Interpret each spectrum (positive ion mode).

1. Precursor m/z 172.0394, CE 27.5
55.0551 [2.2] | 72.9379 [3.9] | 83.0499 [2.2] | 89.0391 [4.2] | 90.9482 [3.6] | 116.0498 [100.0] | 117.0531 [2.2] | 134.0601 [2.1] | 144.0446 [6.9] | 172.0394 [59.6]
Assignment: Best ion formula, uncertain: C10H6NO2+. The call may need more than this one scan.
Peaks:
- 89.0391 = C7H5+
- 116.0498 = C8H6N+
- 144.0446 = C9H6NO+
- 172.0394 = precursor

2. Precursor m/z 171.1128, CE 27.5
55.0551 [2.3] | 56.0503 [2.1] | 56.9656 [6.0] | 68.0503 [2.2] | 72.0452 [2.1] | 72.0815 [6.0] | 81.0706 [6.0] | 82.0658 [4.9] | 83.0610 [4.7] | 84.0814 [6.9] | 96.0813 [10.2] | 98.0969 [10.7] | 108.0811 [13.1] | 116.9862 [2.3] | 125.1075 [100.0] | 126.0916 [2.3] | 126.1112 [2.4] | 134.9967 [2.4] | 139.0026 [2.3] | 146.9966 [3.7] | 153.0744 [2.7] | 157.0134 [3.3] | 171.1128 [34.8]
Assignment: C8H15N2O2+; most likely C8H14N2O2 as [M+H]+. No structure assigned.
Candidates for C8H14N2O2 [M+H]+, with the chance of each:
- CC1=NCCCCC(C(=O)O)N1: 0.05
- 2-amino-4-(3,4-dihydro-2H-pyrrol-5-yl)butanoic acid, NC(CCC1=NCCC1)C(=O)O: 0.05
- other: 0.90
Peaks:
- 72.0815 = C4H10N+
- 81.0706 = C6H9+
- 82.0658 = C5H8N+
- 83.0610 = C4H7N2+
- 84.0814 = C5H10N+
- 96.0813 = C6H10N+
- 98.0969 = C6H12N+
- 108.0811 = C7H10N+
- 125.1075 = C7H13N2+
- 171.1128 = precursor

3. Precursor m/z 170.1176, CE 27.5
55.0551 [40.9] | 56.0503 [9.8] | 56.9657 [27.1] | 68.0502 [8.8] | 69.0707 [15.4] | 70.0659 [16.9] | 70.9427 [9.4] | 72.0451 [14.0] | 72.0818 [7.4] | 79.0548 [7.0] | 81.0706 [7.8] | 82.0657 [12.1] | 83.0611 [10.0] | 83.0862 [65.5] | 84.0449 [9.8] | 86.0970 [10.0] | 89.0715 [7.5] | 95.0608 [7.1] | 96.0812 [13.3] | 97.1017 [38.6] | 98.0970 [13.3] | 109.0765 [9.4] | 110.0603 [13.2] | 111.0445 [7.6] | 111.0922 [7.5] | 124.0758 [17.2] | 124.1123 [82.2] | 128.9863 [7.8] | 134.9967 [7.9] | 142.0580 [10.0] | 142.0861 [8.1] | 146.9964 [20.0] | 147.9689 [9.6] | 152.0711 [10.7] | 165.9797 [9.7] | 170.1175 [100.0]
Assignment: C9H16NO2+; most likely C9H15NO2 as [M+H]+. No structure assigned.
Peaks:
- 55.0551 = C4H7+
- 56.0503 = C3H6N+
- 68.0502 = C4H6N+
- 69.0707 = C5H9+
- 70.0659 = C4H8N+
- 72.0451 = C3H6NO+
- 72.0818 = C4H10N+
- 79.0548 = C6H7+
- 81.0706 = C6H9+
- 82.0657 = C5H8N+
- 83.0862 = C6H11+
- 84.0449 = C4H6NO+
- 86.0970 = C5H12N+
- 96.0812 = C6H10N+
- 97.1017 = C7H13+
- 98.0970 = C6H12N+
- 110.0603 = C6H8NO+
- 111.0445 = C6H7O2+
- 124.0758 = C7H10NO+
- 124.1123 = C8H14N+
- 142.0861 = C7H12NO2+
- 170.1175 = precursor

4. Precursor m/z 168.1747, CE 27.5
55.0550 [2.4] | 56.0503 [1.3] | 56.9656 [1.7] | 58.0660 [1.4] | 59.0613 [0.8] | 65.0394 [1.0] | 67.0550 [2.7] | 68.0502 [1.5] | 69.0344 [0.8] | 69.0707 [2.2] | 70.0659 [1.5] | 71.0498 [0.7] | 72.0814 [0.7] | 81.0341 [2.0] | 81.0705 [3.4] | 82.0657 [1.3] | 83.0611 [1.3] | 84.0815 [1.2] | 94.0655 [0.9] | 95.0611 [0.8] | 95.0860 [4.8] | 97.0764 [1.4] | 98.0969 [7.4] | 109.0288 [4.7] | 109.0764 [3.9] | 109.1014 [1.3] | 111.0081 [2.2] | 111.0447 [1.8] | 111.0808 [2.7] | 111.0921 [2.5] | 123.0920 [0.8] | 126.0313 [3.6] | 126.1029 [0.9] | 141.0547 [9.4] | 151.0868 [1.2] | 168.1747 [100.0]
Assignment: C11H22N+; most likely C11H21N as [M+H]+. No structure assigned.

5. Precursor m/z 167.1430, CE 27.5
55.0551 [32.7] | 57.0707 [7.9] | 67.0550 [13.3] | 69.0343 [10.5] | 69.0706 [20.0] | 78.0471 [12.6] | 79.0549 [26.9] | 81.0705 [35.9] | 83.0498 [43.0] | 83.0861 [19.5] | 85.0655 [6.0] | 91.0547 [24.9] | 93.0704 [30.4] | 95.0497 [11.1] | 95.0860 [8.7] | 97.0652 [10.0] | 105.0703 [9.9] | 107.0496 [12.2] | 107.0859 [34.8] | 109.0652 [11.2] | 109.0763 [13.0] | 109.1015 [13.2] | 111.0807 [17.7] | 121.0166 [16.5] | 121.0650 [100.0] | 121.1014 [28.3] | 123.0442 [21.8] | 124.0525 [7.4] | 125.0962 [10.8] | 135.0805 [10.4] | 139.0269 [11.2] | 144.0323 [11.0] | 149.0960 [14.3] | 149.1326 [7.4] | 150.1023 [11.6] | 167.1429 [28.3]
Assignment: C11H19O+; most likely C11H18O as [M+H]+. No structure assigned.
Peaks:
- 55.0551 = C4H7+
- 57.0707 = C4H9+
- 67.0550 = C5H7+
- 69.0343 = C4H5O+
- 69.0706 = C5H9+
- 78.0471 = C6H6+•
- 79.0549 = C6H7+
- 81.0705 = C6H9+
- 83.0498 = C5H7O+
- 83.0861 = C6H11+
- 85.0655 = C5H9O+
- 91.0547 = C7H7+
- 93.0704 = C7H9+
- 95.0497 = C6H7O+
- 95.0860 = C7H11+
- 97.0652 = C6H9O+
- 105.0703 = C8H9+
- 107.0859 = C8H11+
- 109.0652 = C7H9O+
- 109.1015 = C8H13+
- 111.0807 = C7H11O+
- 121.1014 = C9H13+
- 125.0962 = C8H13O+
- 149.1326 = C11H17+
- 167.1429 = precursor

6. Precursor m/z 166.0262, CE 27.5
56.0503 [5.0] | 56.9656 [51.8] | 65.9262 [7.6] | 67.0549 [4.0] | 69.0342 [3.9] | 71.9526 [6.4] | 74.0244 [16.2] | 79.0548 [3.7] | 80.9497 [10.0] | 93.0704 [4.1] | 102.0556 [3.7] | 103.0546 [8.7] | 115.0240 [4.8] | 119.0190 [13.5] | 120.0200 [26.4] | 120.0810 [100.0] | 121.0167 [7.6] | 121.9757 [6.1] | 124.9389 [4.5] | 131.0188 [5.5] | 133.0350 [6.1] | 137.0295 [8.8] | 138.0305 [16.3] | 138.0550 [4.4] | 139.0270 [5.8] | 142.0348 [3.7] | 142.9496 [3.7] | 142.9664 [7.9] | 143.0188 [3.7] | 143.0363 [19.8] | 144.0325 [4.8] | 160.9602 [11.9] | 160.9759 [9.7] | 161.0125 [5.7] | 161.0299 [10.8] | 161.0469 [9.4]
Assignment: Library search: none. Formula: undetermined. Neutral losses: CO to 138.0305, CH2O2 to 120.0200. By mass alone: 138.0305 C5H4N3O2+.

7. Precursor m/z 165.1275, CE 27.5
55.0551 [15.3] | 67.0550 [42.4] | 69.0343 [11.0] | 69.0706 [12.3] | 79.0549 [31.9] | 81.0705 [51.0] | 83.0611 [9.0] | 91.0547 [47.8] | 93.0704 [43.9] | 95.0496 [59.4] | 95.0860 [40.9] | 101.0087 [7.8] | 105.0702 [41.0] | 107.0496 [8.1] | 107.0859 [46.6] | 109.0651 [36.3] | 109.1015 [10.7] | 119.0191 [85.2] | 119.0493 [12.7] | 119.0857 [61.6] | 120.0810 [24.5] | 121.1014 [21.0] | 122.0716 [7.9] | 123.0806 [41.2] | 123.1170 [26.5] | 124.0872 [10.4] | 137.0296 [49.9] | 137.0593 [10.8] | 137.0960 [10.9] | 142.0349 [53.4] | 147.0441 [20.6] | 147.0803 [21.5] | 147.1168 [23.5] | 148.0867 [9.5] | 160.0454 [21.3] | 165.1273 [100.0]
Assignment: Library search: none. Formula: undetermined. Neutral losses: C2H2O to 123.1170, C3H6 to 123.0806, C2H6O to 119.0857, C4H8 to 109.0651. By mass alone: 147.1168 C11H15+, 137.0960 C9H13O+, 124.0872 C6H10N3+, 123.1170 C9H15+, 123.0806 C8H11O+, 122.0716 C6H8N3+, 121.1014 C9H13+, 120.0810 C8H10N+, 119.0857 C9H11+, 109.1015 C8H13+, 109.0651 C7H9O+, 107.0859 C8H11+, 107.0496 C7H7O+, 105.0702 C8H9+, 95.0860 C7H11+, 95.0496 C6H7O+, 93.0704 C7H9+, 91.0547 C7H7+, 81.0705 C6H9+, 79.0549 C6H7+. Possible markers: 120.0810 (phenylalanine immonium), 91.0547 (benzyl or tropylium).

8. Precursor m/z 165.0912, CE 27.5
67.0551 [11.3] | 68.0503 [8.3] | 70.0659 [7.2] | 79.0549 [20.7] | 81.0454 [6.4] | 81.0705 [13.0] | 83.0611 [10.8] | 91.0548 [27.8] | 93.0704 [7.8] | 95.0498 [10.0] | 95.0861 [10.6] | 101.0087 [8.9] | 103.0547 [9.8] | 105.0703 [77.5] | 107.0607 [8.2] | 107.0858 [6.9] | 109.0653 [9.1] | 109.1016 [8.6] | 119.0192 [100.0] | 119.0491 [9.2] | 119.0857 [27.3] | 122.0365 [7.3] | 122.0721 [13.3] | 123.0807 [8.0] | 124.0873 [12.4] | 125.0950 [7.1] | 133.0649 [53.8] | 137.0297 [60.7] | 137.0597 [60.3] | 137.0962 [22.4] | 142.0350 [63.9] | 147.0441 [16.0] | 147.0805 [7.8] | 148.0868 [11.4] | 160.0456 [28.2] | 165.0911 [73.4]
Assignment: C10H13O2+; most likely C10H12O2 as [M+H]+. No structure assigned.
Peaks:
- 67.0551 = C5H7+
- 79.0549 = C6H7+
- 81.0705 = C6H9+
- 91.0548 = C7H7+
- 93.0704 = C7H9+
- 95.0498 = C6H7O+
- 95.0861 = C7H11+
- 103.0547 = C8H7+
- 105.0703 = C8H9+
- 107.0858 = C8H11+
- 109.0653 = C7H9O+
- 109.1016 = C8H13+
- 119.0491 = C8H7O+
- 119.0857 = C9H11+
- 122.0721 = C8H10O+•
- 123.0807 = C8H11O+
- 133.0649 = C9H9O+
- 137.0597 = C8H9O2+
- 137.0962 = C9H13O+
- 147.0805 = C10H11O+
- 165.0911 = precursor

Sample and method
Source given for the study: Taraxacum mongolicum
Instrument: Q Exactive
Project: Reference metabolome of Taraxacum mongolicum, several tissues, redundant spectra removed
